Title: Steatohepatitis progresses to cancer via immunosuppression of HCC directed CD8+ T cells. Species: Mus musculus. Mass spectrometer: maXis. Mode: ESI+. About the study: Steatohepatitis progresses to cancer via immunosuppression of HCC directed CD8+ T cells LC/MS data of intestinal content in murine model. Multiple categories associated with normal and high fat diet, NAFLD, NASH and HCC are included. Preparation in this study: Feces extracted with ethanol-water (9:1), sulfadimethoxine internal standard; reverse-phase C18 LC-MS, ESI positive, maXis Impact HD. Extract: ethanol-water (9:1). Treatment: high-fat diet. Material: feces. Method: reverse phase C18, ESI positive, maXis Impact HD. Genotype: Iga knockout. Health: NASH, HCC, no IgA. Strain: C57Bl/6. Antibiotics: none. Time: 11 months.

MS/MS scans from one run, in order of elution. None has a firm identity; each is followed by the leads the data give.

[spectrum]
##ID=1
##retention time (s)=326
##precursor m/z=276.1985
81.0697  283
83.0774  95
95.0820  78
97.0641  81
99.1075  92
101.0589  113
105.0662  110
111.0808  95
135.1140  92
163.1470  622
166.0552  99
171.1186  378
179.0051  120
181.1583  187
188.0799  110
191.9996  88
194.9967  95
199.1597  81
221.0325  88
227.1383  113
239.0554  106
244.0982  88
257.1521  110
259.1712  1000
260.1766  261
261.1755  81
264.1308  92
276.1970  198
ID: Ion formula probably C14H30NO2S+.
Peak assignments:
81.0697: C6H9+
97.0641: C6H9O+
101.0589: C5H9O2+
111.0808: C7H11O+
163.1470: C12H19+
171.1186: C10H19S+
181.1583: C12H21O+ loss of C2H9NOS
259.1712: C14H27O2S+ loss of NH3
276.1970: C14H30NO2S+ (precursor)

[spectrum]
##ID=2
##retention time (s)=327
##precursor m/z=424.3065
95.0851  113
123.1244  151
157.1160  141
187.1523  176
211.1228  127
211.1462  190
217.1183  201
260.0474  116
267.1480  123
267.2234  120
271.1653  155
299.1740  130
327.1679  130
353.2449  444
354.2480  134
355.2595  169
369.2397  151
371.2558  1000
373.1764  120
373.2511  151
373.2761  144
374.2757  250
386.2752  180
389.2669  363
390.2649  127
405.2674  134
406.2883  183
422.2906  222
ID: [M+NH4]+ of C24H38O5; a weak lead is 3-alpha-7-beta-12-keto, CC(CCC(=O)O)C1CCC2C3C(O)CC4CC(O)CCC4(C)C3CC(=O)C12C or something close to it.

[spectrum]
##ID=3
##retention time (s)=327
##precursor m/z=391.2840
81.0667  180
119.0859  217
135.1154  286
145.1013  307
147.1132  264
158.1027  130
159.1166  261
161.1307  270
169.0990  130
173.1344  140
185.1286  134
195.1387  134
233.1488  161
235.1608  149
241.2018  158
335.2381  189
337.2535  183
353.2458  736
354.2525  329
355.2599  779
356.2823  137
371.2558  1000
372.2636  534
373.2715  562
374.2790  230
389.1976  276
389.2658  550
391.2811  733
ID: The ion is C24H39O4+.

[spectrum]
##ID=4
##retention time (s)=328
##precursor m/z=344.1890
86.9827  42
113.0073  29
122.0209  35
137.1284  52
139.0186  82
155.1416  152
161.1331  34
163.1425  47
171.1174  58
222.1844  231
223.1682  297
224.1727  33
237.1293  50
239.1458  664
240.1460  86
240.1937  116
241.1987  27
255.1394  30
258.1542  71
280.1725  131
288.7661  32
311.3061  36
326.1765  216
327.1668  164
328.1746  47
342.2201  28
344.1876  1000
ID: C17H30NO4S+; most likely C17H29NO4S as [M+H]+. No structure assigned.
Peak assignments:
155.1416: C10H19O+
222.1844: C14H24NO+
223.1682: C14H23O2+
237.1293: C14H21OS+
239.1458: C14H23OS+
240.1937: C14H26NO2+
255.1394: C14H23O2S+ loss of C3H7NO2
280.1725: C16H26NOS+ loss of CH2O2 + H2O
326.1765: C17H28NO3S+ loss of H2O
344.1876: C17H30NO4S+ (precursor)

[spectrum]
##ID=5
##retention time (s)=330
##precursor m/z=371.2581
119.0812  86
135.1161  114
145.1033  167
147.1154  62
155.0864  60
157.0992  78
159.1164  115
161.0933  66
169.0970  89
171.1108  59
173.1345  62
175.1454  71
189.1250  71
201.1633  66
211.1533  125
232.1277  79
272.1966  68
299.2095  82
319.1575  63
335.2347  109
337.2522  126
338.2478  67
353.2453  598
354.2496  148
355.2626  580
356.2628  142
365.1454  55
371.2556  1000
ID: The ion is C24H35O3+.

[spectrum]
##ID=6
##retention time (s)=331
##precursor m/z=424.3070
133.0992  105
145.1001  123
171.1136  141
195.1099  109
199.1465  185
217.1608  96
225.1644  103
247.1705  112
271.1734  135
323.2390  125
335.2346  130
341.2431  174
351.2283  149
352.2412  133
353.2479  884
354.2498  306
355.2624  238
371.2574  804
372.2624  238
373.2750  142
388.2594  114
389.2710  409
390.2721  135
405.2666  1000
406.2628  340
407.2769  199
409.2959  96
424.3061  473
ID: The ion is C24H42NO5+. A better scan would help confirm this.

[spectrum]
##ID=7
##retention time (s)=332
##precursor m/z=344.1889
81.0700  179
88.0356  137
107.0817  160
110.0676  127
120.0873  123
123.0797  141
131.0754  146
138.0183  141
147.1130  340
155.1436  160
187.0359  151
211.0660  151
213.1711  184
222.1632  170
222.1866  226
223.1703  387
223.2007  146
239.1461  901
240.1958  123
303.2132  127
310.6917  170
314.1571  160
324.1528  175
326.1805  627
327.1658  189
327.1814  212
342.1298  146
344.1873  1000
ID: Ion formula probably C17H30NO4S+. A better scan would help confirm this.

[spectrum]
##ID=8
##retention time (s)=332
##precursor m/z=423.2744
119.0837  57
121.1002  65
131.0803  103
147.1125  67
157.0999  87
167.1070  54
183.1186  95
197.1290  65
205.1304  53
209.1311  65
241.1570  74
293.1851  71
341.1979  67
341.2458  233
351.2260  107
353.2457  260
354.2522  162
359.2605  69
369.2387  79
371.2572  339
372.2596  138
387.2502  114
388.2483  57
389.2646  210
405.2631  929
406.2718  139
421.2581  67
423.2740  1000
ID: Ion formula probably C24H39O6+.

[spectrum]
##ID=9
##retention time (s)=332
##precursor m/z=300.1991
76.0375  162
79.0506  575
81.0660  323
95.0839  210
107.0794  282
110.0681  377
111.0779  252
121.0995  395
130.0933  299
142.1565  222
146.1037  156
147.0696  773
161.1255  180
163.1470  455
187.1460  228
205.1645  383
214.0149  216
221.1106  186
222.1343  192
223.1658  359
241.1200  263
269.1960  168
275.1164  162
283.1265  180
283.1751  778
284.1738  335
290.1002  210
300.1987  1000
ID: Ion formula probably C16H30NO2S+. A better scan would help confirm this.

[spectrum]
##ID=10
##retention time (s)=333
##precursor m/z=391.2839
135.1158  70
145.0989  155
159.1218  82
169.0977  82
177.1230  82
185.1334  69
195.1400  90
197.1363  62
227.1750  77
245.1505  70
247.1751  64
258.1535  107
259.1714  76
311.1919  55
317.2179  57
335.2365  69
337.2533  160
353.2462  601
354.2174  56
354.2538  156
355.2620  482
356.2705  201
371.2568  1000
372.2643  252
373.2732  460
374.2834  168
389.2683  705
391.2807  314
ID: The ion is C24H39O4+.

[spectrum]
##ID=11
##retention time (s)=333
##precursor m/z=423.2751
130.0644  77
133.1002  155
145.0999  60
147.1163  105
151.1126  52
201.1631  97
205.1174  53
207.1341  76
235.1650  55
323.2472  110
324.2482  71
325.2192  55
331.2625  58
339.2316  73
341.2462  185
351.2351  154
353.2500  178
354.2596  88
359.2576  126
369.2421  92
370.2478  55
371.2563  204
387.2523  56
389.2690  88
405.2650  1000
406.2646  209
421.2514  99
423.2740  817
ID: Ion formula probably C24H39O6+.

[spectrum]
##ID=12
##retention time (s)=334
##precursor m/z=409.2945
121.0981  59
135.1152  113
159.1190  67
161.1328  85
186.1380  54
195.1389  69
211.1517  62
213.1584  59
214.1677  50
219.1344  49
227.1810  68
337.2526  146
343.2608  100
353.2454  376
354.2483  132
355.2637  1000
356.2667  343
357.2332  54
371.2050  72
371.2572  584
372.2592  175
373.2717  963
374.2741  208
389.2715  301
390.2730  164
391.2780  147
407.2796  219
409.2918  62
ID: The ion is C24H41O5+. A better scan would help confirm this.

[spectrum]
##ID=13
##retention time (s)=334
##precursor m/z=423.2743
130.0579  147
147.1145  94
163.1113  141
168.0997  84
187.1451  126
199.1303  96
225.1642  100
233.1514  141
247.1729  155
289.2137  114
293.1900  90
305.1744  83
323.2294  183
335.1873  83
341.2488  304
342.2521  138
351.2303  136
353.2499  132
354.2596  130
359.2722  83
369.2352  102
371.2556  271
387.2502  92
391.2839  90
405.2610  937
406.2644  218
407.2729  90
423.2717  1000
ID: The ion is C24H39O6+.

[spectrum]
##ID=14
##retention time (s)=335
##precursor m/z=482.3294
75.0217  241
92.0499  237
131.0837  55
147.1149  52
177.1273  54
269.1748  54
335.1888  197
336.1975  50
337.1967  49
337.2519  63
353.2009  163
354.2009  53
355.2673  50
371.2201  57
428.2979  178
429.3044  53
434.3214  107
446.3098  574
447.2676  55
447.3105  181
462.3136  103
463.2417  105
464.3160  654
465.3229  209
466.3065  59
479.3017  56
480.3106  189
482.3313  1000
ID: Neutral losses: H2O to 464.3160, 3 H2O to 428.2979. Fragments with one fitting formula: 92.0499 C6H6N+. Formula: undetermined. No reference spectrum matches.

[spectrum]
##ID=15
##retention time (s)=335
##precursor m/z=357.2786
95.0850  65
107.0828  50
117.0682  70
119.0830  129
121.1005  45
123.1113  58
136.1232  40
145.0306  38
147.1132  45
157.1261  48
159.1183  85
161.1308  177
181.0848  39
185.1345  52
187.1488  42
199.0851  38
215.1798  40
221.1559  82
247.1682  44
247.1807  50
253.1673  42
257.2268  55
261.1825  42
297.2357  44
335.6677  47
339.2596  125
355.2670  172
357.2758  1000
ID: Ion formula probably C24H37O2+.
